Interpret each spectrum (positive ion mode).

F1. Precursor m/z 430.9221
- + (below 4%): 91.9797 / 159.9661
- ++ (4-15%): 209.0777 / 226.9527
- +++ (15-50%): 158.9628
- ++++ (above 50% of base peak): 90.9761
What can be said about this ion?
Reads as inorganic or metal-containing ion. tR 11.4 min.

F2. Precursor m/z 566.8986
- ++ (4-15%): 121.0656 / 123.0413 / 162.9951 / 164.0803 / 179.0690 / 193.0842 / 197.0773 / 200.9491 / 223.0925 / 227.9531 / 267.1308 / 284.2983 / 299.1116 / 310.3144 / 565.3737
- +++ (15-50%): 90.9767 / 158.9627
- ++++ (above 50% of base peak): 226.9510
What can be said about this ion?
Reads as inorganic or metal-containing ion. tR 11.6 min.

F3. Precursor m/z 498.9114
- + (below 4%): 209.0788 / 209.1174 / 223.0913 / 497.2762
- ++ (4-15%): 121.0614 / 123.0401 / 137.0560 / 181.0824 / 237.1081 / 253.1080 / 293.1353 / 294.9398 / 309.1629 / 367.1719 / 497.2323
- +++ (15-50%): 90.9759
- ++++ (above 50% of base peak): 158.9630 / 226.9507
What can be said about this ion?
Reads as inorganic or metal-containing ion. This scan alone may not settle the call. tR 11.7 min.

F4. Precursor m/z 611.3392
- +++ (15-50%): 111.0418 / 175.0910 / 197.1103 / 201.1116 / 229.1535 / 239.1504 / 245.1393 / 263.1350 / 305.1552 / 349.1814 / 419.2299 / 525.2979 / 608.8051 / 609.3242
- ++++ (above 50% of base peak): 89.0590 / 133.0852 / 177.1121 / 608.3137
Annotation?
Ion formula probably C33H47N4O7+. This scan alone may not settle the call. tR 4.0 min.
Peaks:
  525.2979 C30H41N2O6+ (C3H6N2O lost)
  349.1814 C23H25O3+
  305.1552 C21H21O2+
  263.1350 C9H19N4O5+
  229.1535 C11H21N2O3+

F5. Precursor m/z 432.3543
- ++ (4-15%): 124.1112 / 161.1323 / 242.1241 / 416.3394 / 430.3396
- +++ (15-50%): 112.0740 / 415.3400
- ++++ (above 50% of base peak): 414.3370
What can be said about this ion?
[M+H]+ of C27H45NO3; a weak lead is CC1CNC2C(C)C3C(CC4C5CCC6CC(O)CCC6(C)C5CCC43C)OC2(O)C1 or something close to it. Likely class: Steroids and steroid derivatives. tR 4.8 min.
Ranked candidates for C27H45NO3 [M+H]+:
  CC1CNC2C(C)C3C(CC4C5CCC6CC(O)CCC6(C)C5CCC43C)OC2(O)C1: 35%
  CC1CNC2(CC1O)OC1CC3C4CCC5CC(O)CCC5(C)C4CCC3(C)C1C2C: 6%
  Peimine, CC1CCC2N(C1)CC1C3CC4C(CC(O)C5CC(O)CCC54C)C3CCC1C2(C)O: 3%
  none of these: 56%
Peaks:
  414.3370 C27H44NO2+ (H2O lost)
  161.1323 C12H17+
  124.1112 C8H14N+
  112.0740 C6H10NO+

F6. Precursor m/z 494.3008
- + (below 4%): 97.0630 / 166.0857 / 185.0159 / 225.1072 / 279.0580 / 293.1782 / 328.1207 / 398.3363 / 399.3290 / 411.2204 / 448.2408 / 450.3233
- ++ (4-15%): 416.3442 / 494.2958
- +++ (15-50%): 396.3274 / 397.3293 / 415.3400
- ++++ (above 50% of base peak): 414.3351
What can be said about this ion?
Ion C27H44NO5S+, likely [M+H]+ of C27H43NO5S; structure open. tR 4.5 min.
Peaks:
  494.2958 C27H44NO5S+ (precursor)
  414.3351 C27H44NO2+ (SO3 lost)
  396.3274 C27H42NO+ (H2O4S lost)

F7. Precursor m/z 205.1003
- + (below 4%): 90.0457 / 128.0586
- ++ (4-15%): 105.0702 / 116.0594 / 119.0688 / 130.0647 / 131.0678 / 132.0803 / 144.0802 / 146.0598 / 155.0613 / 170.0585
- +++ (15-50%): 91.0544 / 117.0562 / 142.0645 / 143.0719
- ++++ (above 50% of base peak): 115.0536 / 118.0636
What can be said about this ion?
Ion C11H13N2O2+, likely [M+H]+ of C11H12N2O2; structure open. Likely class: Indoles and derivatives. tR 2.5 min.
Ranked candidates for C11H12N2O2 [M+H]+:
  Tryptophan, NC(Cc1c[nH]c2ccccc12)C(=O)O: 16%
  none of these: 84%
Peaks:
  170.0585 C11H8NO+ (H2O + NH3 lost)
  155.0613 C10H7N2+ (CH6O2 lost)
  146.0598 C9H8NO+ (C2H5NO lost)
  144.0802 C10H10N+ (CH3NO2 lost)
  142.0645 C10H8N+ (CH5NO2 lost)
  132.0803 C9H10N+ (C2H3NO2 lost)
  130.0647 C9H8N+ (C2H5NO2 lost)
  118.0636 C8H8N+ (C3H5NO2 lost)
  115.0536 C9H7+ (C2H6N2O2 lost)
  105.0702 C8H9+
  91.0544 C7H7+

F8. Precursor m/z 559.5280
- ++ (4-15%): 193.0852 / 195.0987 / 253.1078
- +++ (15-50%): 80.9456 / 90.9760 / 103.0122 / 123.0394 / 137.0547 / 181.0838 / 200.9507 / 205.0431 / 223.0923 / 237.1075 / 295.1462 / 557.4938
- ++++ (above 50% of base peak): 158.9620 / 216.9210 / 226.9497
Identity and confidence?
Reads as inorganic or metal-containing ion. This scan alone may not settle the call. tR 10.9 min.

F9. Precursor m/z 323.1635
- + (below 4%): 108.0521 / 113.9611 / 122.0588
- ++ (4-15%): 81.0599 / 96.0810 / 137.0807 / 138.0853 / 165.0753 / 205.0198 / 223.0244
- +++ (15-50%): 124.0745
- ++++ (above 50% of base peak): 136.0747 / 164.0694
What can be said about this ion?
Ion formula probably C16H23N2O5+. This scan alone may not settle the call. tR 3.5 min.
Peaks:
  164.0694 C9H10NO2+
  136.0747 C8H10NO+
  124.0745 C7H10NO+
  96.0810 C6H10N+

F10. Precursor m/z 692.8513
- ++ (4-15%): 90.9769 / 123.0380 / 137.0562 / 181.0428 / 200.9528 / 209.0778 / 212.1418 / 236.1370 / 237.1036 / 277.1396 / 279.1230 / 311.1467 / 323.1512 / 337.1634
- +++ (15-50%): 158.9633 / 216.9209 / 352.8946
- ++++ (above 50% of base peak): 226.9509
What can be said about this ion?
Reads as inorganic or metal-containing ion. tR 11.0 min.

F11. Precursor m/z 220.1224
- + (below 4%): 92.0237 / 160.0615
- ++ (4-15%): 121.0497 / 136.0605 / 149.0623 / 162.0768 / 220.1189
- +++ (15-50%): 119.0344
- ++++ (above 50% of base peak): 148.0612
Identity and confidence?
Ion C10H14N5O+, likely [M+H]+ of C10H13N5O; structure open. Likely class: Imidazopyrimidines. tR 0.6 min.
Ranked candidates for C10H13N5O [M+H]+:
  Zeatin, CC(=CCNc1nc[nH]c2ncnc1-2)CO: 23%
  none of these: 77%
Peaks:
  220.1189 C10H14N5O+ (precursor)
  162.0768 C7H8N5+ (C3H6O lost)
  148.0612 C6H6N5+ (C4H8O lost)
  136.0605 C5H6N5+ (C5H8O lost)
  121.0497 C5H5N4+ (C5H9NO lost)
  119.0344 C5H3N4+

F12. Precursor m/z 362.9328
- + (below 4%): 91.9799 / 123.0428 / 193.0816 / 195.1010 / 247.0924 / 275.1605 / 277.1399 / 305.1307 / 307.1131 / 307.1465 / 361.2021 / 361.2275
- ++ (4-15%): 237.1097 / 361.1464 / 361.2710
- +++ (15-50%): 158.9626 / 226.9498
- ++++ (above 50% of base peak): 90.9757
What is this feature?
Probably not a sample metabolite as such: salt cluster ion, C2H9O10SNa6+. This scan alone may not settle the call. tR 11.7 min.

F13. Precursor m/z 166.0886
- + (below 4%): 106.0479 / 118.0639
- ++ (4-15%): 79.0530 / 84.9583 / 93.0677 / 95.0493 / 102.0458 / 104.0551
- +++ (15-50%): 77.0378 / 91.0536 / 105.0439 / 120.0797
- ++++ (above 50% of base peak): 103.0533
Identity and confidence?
[M+H]+ of C9H11NO2; best candidate, uncertain: Phenylalanine, NC(Cc1ccccc1)C(=O)O. tR 1.0 min.
Ranked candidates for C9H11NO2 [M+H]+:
  Phenylalanine, NC(Cc1ccccc1)C(=O)O: 66%
  none of these: 34%
Peaks:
  120.0797 C8H10N+ (CH2O2 lost)
  103.0533 C8H7+ (CH5NO2 lost)
  95.0493 C6H7O+ (C3H5NO lost)
  91.0536 C7H7+ (C2H5NO2 lost)
  79.0530 C6H7+ (C3H5NO2 lost)
  77.0378 C6H5+ (C3H7NO2 lost)

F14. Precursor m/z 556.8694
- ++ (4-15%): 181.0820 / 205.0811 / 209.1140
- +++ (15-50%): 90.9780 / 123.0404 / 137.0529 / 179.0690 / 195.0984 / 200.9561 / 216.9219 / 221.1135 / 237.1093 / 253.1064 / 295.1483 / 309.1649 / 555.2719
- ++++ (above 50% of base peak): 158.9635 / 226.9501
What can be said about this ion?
Reads as inorganic or metal-containing ion. This scan alone may not settle the call. tR 10.9 min.

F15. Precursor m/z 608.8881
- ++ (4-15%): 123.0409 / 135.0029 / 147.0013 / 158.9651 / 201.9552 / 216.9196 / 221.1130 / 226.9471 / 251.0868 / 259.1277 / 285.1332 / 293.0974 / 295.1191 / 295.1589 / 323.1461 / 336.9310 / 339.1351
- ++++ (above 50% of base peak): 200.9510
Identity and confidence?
Reads as inorganic or metal-containing ion. tR 11.0 min.

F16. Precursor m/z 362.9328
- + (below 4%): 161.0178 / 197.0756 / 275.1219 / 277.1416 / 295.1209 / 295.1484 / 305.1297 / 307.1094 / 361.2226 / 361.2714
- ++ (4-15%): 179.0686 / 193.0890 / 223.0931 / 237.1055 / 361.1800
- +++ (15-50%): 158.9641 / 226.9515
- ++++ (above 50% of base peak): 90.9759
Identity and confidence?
Probably not a sample metabolite as such: salt cluster ion, C2H9O10SNa6+. tR 11.2 min.

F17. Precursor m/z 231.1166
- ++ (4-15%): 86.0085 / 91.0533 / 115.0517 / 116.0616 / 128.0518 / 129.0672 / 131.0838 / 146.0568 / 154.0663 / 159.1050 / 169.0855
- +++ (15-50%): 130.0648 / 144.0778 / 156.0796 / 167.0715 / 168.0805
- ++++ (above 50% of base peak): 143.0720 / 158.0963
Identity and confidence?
[M+H]+ of C13H14N2O2, probably Tetrahydroharman-3-carboxylic acid, CC1NC(C(=O)O)Cc2c1[nH]c1ccccc21. Likely class: Harmala alkaloids. tR 3.0 min.
Ranked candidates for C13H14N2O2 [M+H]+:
  Tetrahydroharman-3-carboxylic acid, CC1NC(C(=O)O)Cc2c1[nH]c1ccccc21: 84%
  none of these: 16%
Peaks:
  168.0805 C12H10N+ (CH5NO2 lost)
  158.0963 C11H12N+ (C2H3NO2 lost)
  156.0796 C11H10N+ (C2H5NO2 lost)
  154.0663 C11H8N+ (C2H7NO2 lost)
  131.0838 C10H11+
  130.0648 C9H8N+ indolylmethyl (quinolinium)
  129.0672 C5H9N2O2+
  115.0517 C4H7N2O2+
  91.0533 C7H7+

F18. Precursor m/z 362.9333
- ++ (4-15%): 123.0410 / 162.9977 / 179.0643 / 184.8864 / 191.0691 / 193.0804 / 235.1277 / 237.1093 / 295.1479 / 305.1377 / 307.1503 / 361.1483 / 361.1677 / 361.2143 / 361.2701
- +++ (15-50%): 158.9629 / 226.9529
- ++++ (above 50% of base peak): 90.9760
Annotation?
Reads as inorganic or metal-containing ion. This scan alone may not settle the call. tR 10.7 min.

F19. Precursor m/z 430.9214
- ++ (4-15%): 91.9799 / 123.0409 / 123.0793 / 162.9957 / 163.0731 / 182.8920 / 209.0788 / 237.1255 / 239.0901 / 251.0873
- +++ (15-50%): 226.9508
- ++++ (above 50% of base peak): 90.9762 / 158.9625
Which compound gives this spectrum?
Reads as inorganic or metal-containing ion. tR 10.9 min.

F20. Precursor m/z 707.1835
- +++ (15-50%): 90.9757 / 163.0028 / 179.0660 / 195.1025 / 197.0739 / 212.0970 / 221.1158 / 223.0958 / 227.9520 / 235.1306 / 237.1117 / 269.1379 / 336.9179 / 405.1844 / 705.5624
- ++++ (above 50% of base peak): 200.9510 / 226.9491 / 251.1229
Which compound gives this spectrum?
Ion formula probably C30H36NaO18+. Another ion of the same compound would help confirm this. tR 10.0 min.
Peaks:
  336.9179 C4HO18+
  251.1229 C12H20NaO4+
  200.9510 C2HO11+
  195.1025 C11H15O3+
  179.0660 C8H12NaO3+

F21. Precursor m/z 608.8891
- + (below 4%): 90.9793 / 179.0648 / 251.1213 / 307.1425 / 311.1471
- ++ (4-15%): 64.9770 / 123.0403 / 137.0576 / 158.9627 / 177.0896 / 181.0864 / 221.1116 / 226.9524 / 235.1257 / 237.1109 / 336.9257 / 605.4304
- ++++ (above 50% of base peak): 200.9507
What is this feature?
Reads as inorganic or metal-containing ion. tR 11.6 min.

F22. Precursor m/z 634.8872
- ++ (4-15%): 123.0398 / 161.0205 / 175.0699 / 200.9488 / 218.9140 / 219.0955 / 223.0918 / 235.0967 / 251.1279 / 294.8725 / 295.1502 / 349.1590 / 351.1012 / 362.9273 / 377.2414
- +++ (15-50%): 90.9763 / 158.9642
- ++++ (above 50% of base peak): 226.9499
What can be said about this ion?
Reads as inorganic or metal-containing ion. tR 11.7 min.

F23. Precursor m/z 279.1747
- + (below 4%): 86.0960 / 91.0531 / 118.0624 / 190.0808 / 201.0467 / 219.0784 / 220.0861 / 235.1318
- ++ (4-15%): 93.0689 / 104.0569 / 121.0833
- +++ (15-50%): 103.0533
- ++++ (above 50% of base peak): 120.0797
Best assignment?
[M+H]+ of C15H22N2O3; a weak lead is 2-[[(2S)-2-amino-3-phenylpropanoyl]amino]hexanoic acid, CCCCC(NC(=O)C(N)Cc1ccccc1)C(=O)O or something close to it. Likely class: Carboxylic acids and derivatives. tR 3.4 min.
Peaks:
  120.0797 C8H10N+
  103.0533 C8H7+
  93.0689 C7H9+

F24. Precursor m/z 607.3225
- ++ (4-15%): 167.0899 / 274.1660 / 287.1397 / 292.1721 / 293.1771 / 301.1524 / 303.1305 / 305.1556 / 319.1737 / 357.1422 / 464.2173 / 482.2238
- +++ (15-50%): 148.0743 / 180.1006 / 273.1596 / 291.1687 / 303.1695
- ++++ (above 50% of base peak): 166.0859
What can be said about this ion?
Ion C33H43N4O7+, likely [M+H]+ of C33H42N4O7; structure open. Likely class: Tetrapyrroles and derivatives. tR 5.0 min.
Peaks:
  482.2238 C26H32N3O6+
  274.1660 C13H24NO5+
  273.1596 C16H21N2O2+
  180.1006 C10H14NO2+
  166.0859 C9H12NO2+

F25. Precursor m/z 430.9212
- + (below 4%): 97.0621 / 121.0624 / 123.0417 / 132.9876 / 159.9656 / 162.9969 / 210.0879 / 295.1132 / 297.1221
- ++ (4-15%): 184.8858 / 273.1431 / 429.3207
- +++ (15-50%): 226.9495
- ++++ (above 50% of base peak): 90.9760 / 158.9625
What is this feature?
Reads as inorganic or metal-containing ion. tR 11.9 min.

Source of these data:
Organism or sample type: Homo sapiens
Mass spectrometer: maXis
Study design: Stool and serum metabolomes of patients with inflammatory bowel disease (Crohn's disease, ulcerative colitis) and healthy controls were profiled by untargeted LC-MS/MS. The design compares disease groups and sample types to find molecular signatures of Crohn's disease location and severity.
Clinical group: Crohn's disease
Material: feces
Title: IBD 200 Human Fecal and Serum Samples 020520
